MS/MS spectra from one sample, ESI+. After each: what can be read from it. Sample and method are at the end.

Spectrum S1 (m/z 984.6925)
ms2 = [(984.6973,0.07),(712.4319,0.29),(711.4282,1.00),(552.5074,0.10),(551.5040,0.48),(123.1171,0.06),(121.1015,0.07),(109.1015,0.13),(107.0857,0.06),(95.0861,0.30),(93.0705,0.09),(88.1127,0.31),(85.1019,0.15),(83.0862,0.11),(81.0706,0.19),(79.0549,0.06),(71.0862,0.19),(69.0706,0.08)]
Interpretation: Low-mass fragments fit 123.1171 C9H15+, 121.1015 C9H13+, 109.1015 C8H13+, 107.0857 C8H11+, 95.0861 C7H11+, 93.0705 C7H9+, 88.1127 C5H14N+, 85.1019 C6H13+, 83.0862 C6H11+, 81.0706 C6H9+, 79.0549 C6H7+, 71.0862 C5H11+, 69.0706 C5H9+. Retention time: 15.7 min.

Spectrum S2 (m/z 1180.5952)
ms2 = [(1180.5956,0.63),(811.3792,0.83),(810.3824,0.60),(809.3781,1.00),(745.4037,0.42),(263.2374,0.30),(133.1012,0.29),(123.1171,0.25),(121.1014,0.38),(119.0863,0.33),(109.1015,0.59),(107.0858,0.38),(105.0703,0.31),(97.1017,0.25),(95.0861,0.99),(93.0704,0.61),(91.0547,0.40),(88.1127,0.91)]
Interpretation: Low-mass fragments fit 123.1171 C9H15+, 121.1014 C9H13+, 119.0863 C9H11+, 109.1015 C8H13+, 107.0858 C8H11+, 105.0703 C8H9+, 97.1017 C7H13+, 95.0861 C7H11+, 93.0704 C7H9+, 91.0547 C7H7+, 88.1127 C5H14N+. Possible markers: 91.0547 (benzyl or tropylium). Retention time: 15.2 min.

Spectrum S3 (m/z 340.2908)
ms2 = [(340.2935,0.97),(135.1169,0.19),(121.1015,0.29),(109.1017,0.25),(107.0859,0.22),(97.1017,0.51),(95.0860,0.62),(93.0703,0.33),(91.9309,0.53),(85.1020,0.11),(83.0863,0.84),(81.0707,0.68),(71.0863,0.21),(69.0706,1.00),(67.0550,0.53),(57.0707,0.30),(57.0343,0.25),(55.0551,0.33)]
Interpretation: Low-mass fragments fit 121.1015 C9H13+, 109.1017 C8H13+, 107.0859 C8H11+, 97.1017 C7H13+, 95.0860 C7H11+, 93.0703 C7H9+, 85.1020 C6H13+, 83.0863 C6H11+, 81.0707 C6H9+, 71.0863 C5H11+, 69.0706 C5H9+, 67.0550 C5H7+, 57.0707 C4H9+, 57.0343 C3H5O+, 55.0551 C4H7+. Retention time: 13.6 min.

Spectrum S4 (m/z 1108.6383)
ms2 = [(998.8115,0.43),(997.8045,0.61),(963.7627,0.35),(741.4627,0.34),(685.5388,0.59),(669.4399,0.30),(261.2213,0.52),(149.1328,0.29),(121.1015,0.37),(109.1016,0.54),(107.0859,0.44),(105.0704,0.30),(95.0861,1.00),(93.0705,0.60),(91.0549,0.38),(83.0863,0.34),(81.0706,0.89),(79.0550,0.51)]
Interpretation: Low-mass fragments fit 149.1328 C11H17+, 121.1015 C9H13+, 109.1016 C8H13+, 107.0859 C8H11+, 105.0704 C8H9+, 95.0861 C7H11+, 93.0705 C7H9+, 91.0549 C7H7+, 83.0863 C6H11+, 81.0706 C6H9+, 79.0550 C6H7+. Possible markers: 91.0549 (benzyl or tropylium). Retention time: 14.9 min.

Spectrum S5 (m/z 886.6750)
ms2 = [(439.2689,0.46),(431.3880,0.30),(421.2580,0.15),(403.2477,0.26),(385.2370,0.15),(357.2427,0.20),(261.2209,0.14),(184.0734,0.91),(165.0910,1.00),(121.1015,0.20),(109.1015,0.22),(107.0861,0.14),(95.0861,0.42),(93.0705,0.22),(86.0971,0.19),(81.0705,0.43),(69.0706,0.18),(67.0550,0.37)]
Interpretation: Low-mass fragments fit 121.1015 C9H13+, 109.1015 C8H13+, 107.0861 C8H11+, 95.0861 C7H11+, 93.0705 C7H9+, 86.0971 C5H12N+, 81.0705 C6H9+, 69.0706 C5H9+, 67.0550 C5H7+. Retention time: 13.9 min.

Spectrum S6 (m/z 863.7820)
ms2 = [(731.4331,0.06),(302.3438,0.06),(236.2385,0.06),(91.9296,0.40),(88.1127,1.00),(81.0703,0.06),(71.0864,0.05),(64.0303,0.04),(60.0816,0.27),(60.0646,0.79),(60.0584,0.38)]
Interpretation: Tentative composition C53H103N2O6+. Another ion of the same compound would help confirm this. (p = 0.56). Retention time: 16.4 min.
Annotated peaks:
  236.2385 C16H30N+
  88.1127 C5H14N+
  81.0703 C6H9+
  71.0864 C5H11+
  60.0816 C3H10N+

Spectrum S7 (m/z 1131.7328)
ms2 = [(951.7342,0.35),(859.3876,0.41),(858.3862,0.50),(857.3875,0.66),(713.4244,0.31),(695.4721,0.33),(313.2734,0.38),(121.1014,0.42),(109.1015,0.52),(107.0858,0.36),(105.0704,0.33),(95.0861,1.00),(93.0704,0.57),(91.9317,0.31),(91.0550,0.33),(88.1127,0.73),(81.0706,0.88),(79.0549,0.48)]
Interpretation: Low-mass fragments fit 121.1014 C9H13+, 109.1015 C8H13+, 107.0858 C8H11+, 105.0704 C8H9+, 95.0861 C7H11+, 93.0704 C7H9+, 91.0550 C7H7+, 88.1127 C5H14N+, 81.0706 C6H9+, 79.0549 C6H7+. Possible markers: 91.0550 (benzyl or tropylium). Retention time: 14.0 min.

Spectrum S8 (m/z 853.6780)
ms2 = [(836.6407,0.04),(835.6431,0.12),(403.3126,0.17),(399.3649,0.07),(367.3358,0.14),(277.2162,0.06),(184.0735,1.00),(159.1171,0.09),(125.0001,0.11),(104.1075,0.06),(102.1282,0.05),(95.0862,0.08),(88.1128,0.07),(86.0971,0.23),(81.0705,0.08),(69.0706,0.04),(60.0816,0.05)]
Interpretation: Low-mass fragments fit 159.1171 C12H15+, 104.1075 C5H14NO+, 95.0862 C7H11+, 88.1128 C5H14N+, 86.0971 C5H12N+, 81.0705 C6H9+, 60.0816 C3H10N+. Retention time: 15.2 min.

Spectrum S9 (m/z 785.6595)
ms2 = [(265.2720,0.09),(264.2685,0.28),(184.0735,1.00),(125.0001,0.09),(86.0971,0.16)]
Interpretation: Low-mass fragments fit 86.0971 C5H12N+. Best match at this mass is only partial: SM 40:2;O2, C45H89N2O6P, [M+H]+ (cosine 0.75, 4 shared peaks). Retention time: 14.0 min.

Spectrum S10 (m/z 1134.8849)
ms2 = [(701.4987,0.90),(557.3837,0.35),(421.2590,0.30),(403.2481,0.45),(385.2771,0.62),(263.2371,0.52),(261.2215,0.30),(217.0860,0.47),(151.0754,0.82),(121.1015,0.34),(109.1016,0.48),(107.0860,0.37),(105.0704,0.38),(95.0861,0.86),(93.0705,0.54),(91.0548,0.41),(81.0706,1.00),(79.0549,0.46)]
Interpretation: Low-mass fragments fit 121.1015 C9H13+, 109.1016 C8H13+, 107.0860 C8H11+, 105.0704 C8H9+, 95.0861 C7H11+, 93.0705 C7H9+, 91.0548 C7H7+, 81.0706 C6H9+, 79.0549 C6H7+. Possible markers: 91.0548 (benzyl or tropylium). Retention time: 15.4 min.

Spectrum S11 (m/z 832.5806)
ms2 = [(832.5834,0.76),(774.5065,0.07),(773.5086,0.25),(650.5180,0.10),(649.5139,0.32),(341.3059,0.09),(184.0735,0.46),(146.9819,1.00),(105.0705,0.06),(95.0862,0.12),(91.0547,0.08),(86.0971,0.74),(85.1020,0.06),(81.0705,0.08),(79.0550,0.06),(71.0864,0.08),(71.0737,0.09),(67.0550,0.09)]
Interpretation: C46H84NNaO8P+; most likely C46H84NO8P as [M+Na]+. No structure assigned. (p = 0.85). Retention time: 13.0 min.
Annotated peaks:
  832.5834 C46H84NNaO8P+ (precursor)
  774.5065 C42H74NNaO8P+ loss of C4H10
  773.5086 C43H75NaO8P+ loss of C3H9N
  341.3059 C21H41O3+
  146.9819 C2H5NaO4P+
  105.0705 C8H9+
  95.0862 C7H11+
  91.0547 C7H7+
  86.0971 C5H12N+
  85.1020 C6H13+
  81.0705 C6H9+
  79.0550 C6H7+
  71.0864 C5H11+
  67.0550 C5H7+

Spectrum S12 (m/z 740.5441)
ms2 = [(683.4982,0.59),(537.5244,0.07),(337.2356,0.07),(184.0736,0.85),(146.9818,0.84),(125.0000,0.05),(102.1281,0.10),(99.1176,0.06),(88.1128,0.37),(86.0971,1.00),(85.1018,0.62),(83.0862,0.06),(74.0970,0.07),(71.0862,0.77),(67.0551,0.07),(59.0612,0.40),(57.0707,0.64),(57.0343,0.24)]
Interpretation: Low-mass fragments fit 102.1281 C6H16N+, 99.1176 C7H15+, 88.1128 C5H14N+, 86.0971 C5H12N+, 85.1018 C6H13+, 83.0862 C6H11+, 74.0970 C4H12N+, 71.0862 C5H11+, 67.0551 C5H7+, 59.0612 C2H7N2+, 57.0707 C4H9+, 57.0343 C3H5O+. Retention time: 13.3 min.

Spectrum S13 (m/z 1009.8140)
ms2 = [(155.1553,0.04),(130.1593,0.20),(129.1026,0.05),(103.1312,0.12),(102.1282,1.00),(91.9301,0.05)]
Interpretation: Low-mass fragments fit 130.1593 C8H20N+, 102.1282 C6H16N+. Retention time: 16.1 min.

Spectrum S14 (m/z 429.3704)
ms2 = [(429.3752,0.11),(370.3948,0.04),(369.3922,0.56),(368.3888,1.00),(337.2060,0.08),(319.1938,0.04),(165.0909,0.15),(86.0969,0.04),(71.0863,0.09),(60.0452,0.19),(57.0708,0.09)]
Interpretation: Tentative composition C29H49O2+. This scan alone may not settle the call. Much of the strong signal is not assigned to this ion. Retention time: 12.5 min.

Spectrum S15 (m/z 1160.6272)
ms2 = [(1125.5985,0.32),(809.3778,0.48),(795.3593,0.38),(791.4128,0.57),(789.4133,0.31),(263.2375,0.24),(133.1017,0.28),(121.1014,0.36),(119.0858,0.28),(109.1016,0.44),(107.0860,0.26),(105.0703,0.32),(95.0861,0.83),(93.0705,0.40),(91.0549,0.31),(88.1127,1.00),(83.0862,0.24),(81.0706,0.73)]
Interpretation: Losses from the precursor: H2O + NH3 to 1125.5985. Low-mass fragments fit 133.1017 C10H13+, 121.1014 C9H13+, 119.0858 C9H11+, 109.1016 C8H13+, 107.0860 C8H11+, 105.0703 C8H9+, 95.0861 C7H11+, 93.0705 C7H9+, 91.0549 C7H7+, 88.1127 C5H14N+, 83.0862 C6H11+, 81.0706 C6H9+. Possible markers: 91.0549 (benzyl or tropylium). Retention time: 14.2 min.

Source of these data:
Organism or sample type: Homo sapiens
Mass spectrometer: Q-Exactive
Preparation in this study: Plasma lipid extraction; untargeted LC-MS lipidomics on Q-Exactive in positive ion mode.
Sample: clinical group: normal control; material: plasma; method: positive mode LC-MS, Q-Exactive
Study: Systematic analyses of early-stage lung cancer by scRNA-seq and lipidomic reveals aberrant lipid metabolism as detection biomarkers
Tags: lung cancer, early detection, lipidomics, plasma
